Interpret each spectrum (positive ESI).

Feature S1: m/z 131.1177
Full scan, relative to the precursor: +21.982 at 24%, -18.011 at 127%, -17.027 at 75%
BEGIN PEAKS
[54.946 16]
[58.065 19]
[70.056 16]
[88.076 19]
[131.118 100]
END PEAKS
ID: Ion C6H15N2O+, likely [M+H]+ of C6H14N2O; structure open. RT = 2.6 min Energy setting: 50.
Peak formulas, by exact mass: m/z 131.118 C6H15N2O+ precursor; m/z 88.076 C4H10NO+; m/z 58.065 C3H8N+

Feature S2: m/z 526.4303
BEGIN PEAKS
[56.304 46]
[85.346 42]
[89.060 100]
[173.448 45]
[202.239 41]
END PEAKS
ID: Tentative composition C27H60NO8+. This scan alone may not settle the call. Some main peaks are unassigned, so the spectrum may be mixed. RT = 2.6 min Energy setting: 50.

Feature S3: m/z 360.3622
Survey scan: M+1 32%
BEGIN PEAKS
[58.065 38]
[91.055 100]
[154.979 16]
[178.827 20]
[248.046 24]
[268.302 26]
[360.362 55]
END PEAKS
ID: [M]+ of C25H46N; probably Cetalkonium, CCCCCCCCCCCCCCCC[N+](C)(C)Cc1ccccc1 or a near isomer. Class: Benzene and substituted derivatives. This scan alone may not settle the call. RT = 2.6 min Energy setting: 50.
Peak formulas, by exact mass: m/z 360.362 C25H46N+ precursor; m/z 91.055 C7H7+; m/z 58.065 C3H8N+
Chance of each structure for C25H46N [M]+: Cetalkonium, CCCCCCCCCCCCCCCC[N+](C)(C)Cc1ccccc1, p=0.71; something else, p=0.29

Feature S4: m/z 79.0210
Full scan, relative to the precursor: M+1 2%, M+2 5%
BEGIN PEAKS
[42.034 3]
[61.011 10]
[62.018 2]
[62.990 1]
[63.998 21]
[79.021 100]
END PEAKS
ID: [M+H]+ of C2H6OS, probably Dimethyl sulfoxide, C[S+](C)[O-]. RT = 2.6 min Energy setting: 50.
Peak formulas, by exact mass: m/z 79.021 C2H7OS+ precursor; m/z 61.011 C2H5S+
Chance of each structure for C2H6OS [M+H]+: Dimethyl sulfoxide, C[S+](C)[O-], p=0.78; something else, p=0.22

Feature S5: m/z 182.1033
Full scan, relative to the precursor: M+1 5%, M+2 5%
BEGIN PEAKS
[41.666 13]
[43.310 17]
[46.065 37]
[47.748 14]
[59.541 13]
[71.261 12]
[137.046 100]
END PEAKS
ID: Ion C7H12N5O+, likely [M+H]+ of C7H11N5O; structure open. RT = 2.6 min Energy setting: 50.
Peak formulas, by exact mass: m/z 137.046 C5H5N4O+; m/z 46.065 C2H8N+

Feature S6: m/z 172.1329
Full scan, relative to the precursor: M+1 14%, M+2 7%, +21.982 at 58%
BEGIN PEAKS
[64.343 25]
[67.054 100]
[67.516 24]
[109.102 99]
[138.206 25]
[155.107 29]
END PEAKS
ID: Ion formula C9H18NO2+; adduct and structure open. RT = 2.6 min Energy setting: 50.
Peak formulas, by exact mass: m/z 155.107 C9H15O2+; m/z 109.102 C8H13+; m/z 67.054 C5H7+

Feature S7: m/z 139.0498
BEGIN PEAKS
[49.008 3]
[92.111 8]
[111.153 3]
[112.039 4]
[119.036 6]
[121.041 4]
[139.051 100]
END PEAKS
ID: Ion formula C6H7N2O2+; adduct and structure open. This scan alone may not settle the call. The spectrum may be mixed. RT = 2.6 min Energy setting: 50.

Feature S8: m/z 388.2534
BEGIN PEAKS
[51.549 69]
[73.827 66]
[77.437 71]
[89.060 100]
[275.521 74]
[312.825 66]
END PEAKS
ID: Tentative composition C16H38NO9+. This scan alone may not settle the call. Some main peaks are unassigned, so the spectrum may be mixed. RT = 2.6 min Energy setting: 50.

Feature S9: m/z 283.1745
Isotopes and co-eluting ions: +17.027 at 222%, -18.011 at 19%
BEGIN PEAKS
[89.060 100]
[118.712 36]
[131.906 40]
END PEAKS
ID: Ion C12H27O7+, likely [M+H]+ of C12H26O7; structure open. This scan alone may not settle the call. RT = 2.6 min Energy setting: 50.
Peak formulas, by exact mass: m/z 89.060 C4H9O2+
Chance of each structure for C12H26O7 [M+H]+: Hexaethylene glycol, OCCOCCOCCOCCOCCOCCO, p=0.39; something else, p=0.61

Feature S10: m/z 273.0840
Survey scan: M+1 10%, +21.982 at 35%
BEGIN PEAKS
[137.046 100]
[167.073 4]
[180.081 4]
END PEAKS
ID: Tentative composition C10H9N8O2+. RT = 2.6 min Energy setting: 50.
Peak formulas, by exact mass: m/z 137.046 C5H5N4O+

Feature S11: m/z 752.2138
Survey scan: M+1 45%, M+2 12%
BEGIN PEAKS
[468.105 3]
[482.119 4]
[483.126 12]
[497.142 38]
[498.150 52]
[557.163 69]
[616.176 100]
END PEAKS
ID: Tentative formulas, best first: C32H38N3O18+ (score 0.25, explains 97%). RT = 2.6 min Energy setting: 50.

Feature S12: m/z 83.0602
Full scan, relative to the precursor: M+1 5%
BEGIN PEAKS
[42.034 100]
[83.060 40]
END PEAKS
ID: Ion formula C4H7N2+; adduct and structure open. This scan alone may not settle the call. RT = 2.6 min Energy setting: 50.
Peak formulas, by exact mass: m/z 83.060 C4H7N2+ precursor; m/z 42.034 C2H4N+

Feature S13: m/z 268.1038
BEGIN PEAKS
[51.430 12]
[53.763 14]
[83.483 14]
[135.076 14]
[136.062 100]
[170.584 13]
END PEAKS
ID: Ion formula C10H14N5O4+; adduct and structure open. This scan alone may not settle the call. RT = 2.6 min Energy setting: 50.
Peak formulas, by exact mass: m/z 136.062 C5H6N5+; m/z 135.076 C4H11N2O3+
Chance of each structure for C10H13N5O4 [M+H]+: 2-(hydroxymethyl)-5-(2-imino-1H-purin-9-yl)oxolane-3,4-diol, N=c1nc2c(c[nH]1)ncn2C1OC(CO)C(O)C1O, p=0.12; Adenosine, Nc1ncnc2c1ncn2C1OC(CO)C(O)C1O, p=0.05; 2-(6-aminopurin-9-yl)oxane-3,4,5-triol, Nc1ncnc2c1ncn2C1OCC(O)C(O)C1O, p=0.03; something else, p=0.80

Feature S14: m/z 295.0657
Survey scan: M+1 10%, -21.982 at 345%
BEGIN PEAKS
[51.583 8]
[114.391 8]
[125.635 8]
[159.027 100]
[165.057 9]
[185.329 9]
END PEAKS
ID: Tentative composition C10H8N8NaO2+. This scan alone may not settle the call. RT = 2.6 min Energy setting: 50.
Peak formulas, by exact mass: m/z 159.027 C5H4N4NaO+

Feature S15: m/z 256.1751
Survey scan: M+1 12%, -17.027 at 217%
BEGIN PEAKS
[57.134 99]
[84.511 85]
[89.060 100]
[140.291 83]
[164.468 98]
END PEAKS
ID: Ion formula C10H26NO6+; adduct and structure open. Another ion of the same compound would help confirm this. Some main peaks are unassigned, so the spectrum may be mixed. RT = 2.6 min Energy setting: 50.

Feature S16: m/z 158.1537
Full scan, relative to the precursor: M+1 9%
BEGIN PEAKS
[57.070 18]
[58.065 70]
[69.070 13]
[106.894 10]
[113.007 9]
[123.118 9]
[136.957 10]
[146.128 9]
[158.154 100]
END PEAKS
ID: [M+H]+ of C9H19NO, probably 2,2,6,6-Tetramethyl-4-piperidinol, CC1(C)CC(O)CC(C)(C)N1. RT = 2.6 min Energy setting: 50.
Peak formulas, by exact mass: m/z 158.154 C9H20NO+ precursor; m/z 123.118 C9H15+; m/z 69.070 C5H9+; m/z 58.065 C3H8N+; m/z 57.070 C4H9+
Chance of each structure for C9H19NO [M+H]+: 2,2,6,6-Tetramethyl-4-piperidinol, CC1(C)CC(O)CC(C)(C)N1, p=0.70; something else, p=0.30

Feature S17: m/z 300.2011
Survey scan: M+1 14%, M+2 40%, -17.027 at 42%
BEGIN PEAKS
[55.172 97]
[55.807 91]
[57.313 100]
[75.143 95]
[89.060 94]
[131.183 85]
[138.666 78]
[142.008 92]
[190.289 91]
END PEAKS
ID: Ion formula C12H30NO7+; adduct and structure open. Another ion of the same compound would help confirm this. Some main peaks are unassigned, so the spectrum may be mixed. RT = 2.6 min Energy setting: 50.

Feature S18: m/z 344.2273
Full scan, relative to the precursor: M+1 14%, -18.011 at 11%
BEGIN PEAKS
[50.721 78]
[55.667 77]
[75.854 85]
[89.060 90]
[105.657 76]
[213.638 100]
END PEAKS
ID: Tentative composition C14H34NO8+. This scan alone may not settle the call. Some main peaks are unassigned, so the spectrum may be mixed. RT = 2.6 min Energy setting: 50.

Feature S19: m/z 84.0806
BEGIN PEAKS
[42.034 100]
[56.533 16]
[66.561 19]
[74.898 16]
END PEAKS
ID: Ion C5H10N+, likely [M+H]+ of C5H9N; structure open. This scan alone may not settle the call. RT = 2.6 min Energy setting: 50.
Peak formulas, by exact mass: m/z 42.034 C2H4N+
Chance of each structure for C5H9N [M+H]+: Pentanenitrile, CCCCC#N, p=0.13; Isovaleronitrile, CC(C)CC#N, p=0.03; something else, p=0.84

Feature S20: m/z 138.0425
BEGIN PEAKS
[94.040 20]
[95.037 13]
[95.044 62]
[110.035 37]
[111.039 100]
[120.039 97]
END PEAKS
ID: Small ions: 110.035 C4H4N3O+, 94.040 C4H4N3+. The spectrum may be mixed. RT = 2.7 min Energy setting: 50.

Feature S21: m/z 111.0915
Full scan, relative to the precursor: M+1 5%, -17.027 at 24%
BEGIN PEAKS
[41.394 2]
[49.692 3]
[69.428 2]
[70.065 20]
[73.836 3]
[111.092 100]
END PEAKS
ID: Ion formula C6H11N2+; adduct and structure open. This scan alone may not settle the call. RT = 2.7 min Energy setting: 50.
Peak formulas, by exact mass: m/z 111.092 C6H11N2+ precursor; m/z 70.065 C4H8N+

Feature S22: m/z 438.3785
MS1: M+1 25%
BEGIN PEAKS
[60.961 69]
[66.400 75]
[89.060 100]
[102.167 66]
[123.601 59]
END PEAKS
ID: Tentative composition C23H52NO6+. This scan alone may not settle the call. Some main peaks are unassigned, so the spectrum may be mixed. RT = 2.7 min Energy setting: 50.

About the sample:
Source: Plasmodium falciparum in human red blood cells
MS platform: Thermo Orbitrap Exploris 240
Material: red blood cells
Time: 8 h
Health: infected
Strain: PfD7-GFP
Dose: 41 µM
Run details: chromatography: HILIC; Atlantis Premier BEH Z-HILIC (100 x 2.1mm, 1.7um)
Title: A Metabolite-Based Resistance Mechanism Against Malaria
